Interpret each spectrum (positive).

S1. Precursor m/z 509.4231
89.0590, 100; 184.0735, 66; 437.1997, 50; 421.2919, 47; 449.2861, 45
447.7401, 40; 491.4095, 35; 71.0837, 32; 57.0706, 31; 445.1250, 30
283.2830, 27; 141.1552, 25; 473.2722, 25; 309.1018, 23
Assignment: Mass differences fit H2O to 491.4095. Retention time: 17.6 min.

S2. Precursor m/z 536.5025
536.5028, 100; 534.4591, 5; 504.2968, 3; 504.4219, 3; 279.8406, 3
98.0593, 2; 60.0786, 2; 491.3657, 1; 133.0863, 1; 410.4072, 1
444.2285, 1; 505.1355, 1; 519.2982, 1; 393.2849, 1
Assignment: Ion formula probably C34H66NO3+. This scan alone may not settle the call. Retention time: 17.5 min.

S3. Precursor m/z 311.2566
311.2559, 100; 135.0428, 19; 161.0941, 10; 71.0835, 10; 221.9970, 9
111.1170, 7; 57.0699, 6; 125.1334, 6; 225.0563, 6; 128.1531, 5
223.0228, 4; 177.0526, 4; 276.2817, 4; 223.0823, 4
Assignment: Unknown. Retention time: 17.6 min.

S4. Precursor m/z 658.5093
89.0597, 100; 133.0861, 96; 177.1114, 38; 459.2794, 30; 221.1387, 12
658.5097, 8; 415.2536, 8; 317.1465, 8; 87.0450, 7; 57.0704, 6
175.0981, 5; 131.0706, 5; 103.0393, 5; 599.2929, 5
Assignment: C33H72NO11+; most likely C33H68O11 as [M+NH4]+. No structure assigned. Estimated probability 0.73. Retention time: 17.7 min.
Annotated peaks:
  57.0704 C4H9+
  87.0450 C4H7O2+
  89.0597 C4H9O2+
  103.0393 C4H7O3+
  131.0706 C6H11O3+
  133.0861 C6H13O3+
  177.1114 C8H17O4+
  221.1387 C10H21O5+
  415.2536 C18H39O10+
  459.2794 C20H43O11+
  658.5097 C33H72NO11+ precursor
Ranked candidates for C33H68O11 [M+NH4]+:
  CCCCCCCCCCCC(C)OCCOCCOCCOCCOCCOCCOCCOCCOCCOCCO 18%
  C13-Alcohol-10-ethoxylate, CCCCCCCCCCCCCOCCOCCOCCOCCOCCOCCOCCOCCOCCOCCO 11%
  none of these 71%

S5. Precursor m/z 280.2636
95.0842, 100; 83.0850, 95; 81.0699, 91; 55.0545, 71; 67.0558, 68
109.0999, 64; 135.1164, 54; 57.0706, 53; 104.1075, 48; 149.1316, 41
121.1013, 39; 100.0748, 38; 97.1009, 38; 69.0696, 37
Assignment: Tentatively the lipid FA 18:2 amide (C18H33NO, [M+H]+). Estimated probability 0.63. Retention time: 17.6 min.
Annotated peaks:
  55.0545 C4H7+
  57.0706 C4H9+
  69.0696 C5H9+
  81.0699 C6H9+
  83.0850 C6H11+
  95.0842 C7H11+
  97.1009 C7H13+
  100.0748 C5H10NO+
  104.1075 C5H14NO+
  109.0999 C8H13+
  121.1013 C9H13+
  135.1164 C10H15+
  149.1316 C11H17+

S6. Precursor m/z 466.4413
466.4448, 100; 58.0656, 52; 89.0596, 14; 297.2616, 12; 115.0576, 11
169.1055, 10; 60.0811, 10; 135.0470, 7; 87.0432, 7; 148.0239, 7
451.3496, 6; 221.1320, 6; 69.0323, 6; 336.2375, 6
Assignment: No annotation. Retention time: 17.5 min.

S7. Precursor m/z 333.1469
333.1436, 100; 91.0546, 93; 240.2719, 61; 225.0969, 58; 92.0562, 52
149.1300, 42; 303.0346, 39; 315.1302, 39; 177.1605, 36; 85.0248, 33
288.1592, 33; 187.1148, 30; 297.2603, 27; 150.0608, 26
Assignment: Composition C20H22NaO3+; not identified further. Another ion of the same compound would help confirm this. Retention time: 17.5 min.

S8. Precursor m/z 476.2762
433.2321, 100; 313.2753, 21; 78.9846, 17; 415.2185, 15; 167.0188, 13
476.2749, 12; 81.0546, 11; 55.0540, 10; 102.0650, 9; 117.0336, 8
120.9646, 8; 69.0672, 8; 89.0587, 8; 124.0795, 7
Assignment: Tentatively the lipid LPE 16:0 (C21H44NO7P, [M+Na]+). Estimated probability 0.51. Retention time: 17.5 min.
Annotated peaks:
  55.0540 C4H7+
  89.0587 C4H9O2+
  117.0336 C8H5O+
  313.2753 C19H37O3+
  415.2185 C19H37NaO6P+ loss of C2H7NO
  433.2321 C19H39NaO7P+ loss of C2H5N
  476.2749 C21H44NNaO7P+ precursor

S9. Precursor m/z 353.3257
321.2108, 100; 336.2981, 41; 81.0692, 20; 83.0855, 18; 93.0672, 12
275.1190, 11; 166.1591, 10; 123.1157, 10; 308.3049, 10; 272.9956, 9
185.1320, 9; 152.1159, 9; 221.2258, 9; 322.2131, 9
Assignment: Mass differences fit NH3 to 336.2981, CH3NO to 308.3049. Retention time: 17.6 min.

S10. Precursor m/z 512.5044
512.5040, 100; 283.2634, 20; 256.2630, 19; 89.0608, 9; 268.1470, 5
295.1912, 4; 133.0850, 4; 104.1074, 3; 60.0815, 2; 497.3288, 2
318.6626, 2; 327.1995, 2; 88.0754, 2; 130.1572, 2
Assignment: Ion formula probably C32H66NO3+. Estimated probability 0.80. Retention time: 17.6 min.
Annotated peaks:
  60.0815 C3H10N+
  88.0754 C4H10NO+
  104.1074 C5H14NO+
  256.2630 C16H34NO+
  283.2634 C18H35O2+
  512.5040 C32H66NO3+ precursor

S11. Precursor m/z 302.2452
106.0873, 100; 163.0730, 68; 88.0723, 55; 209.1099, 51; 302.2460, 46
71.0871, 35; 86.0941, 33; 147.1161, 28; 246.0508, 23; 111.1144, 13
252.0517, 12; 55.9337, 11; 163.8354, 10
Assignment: Composition C18H33NNaO+; not identified further. Another ion of the same compound would help confirm this. Some main peaks are unassigned, so the spectrum may be mixed. Retention time: 17.6 min.

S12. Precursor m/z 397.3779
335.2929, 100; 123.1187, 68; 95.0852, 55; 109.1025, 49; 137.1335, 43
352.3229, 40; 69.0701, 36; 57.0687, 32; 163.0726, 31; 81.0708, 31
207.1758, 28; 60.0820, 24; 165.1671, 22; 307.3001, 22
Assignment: Not annotated. Retention time: 17.5 min.

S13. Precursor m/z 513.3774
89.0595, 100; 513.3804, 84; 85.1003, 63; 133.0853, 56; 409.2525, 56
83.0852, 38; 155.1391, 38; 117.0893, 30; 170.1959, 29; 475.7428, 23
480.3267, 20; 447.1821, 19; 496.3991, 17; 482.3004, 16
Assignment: Unknown. Retention time: 17.5 min.

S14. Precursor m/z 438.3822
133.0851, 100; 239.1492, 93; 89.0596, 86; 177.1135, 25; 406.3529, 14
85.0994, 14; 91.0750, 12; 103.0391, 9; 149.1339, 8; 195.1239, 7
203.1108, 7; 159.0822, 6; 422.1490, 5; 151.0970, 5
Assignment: C23H52NO6+; most likely C23H48O6 as [M+NH4]+. No structure assigned. Estimated probability 0.86. Retention time: 17.6 min.
Annotated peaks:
  91.0750 C4H11O2+
  103.0391 C4H7O3+
  151.0970 C6H15O4+
  239.1492 C10H23O6+
  406.3529 C22H48NO5+ loss of CH4O
Ranked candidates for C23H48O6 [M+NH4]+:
  2-[2-[2-[2-(2-tridecoxyethoxy)ethoxy]ethoxy]ethoxy]ethanol, CCCCCCCCCCCCCOCCOCCOCCOCCOCCO 20%
  CCCCCCCCCCCC(C)OCCOCCOCCOCCOCCO (in silico) 11%
  none of these 69%

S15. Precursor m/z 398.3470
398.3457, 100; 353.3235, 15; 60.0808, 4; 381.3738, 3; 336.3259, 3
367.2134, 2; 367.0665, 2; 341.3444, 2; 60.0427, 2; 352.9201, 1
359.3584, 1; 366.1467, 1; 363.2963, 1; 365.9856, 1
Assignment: Mass differences fit CH3NO to 353.3235. Retention time: 17.5 min.

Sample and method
Mass spectrometer: 6545 Q-TOF LC/MS
Run type: pooled QC
Title: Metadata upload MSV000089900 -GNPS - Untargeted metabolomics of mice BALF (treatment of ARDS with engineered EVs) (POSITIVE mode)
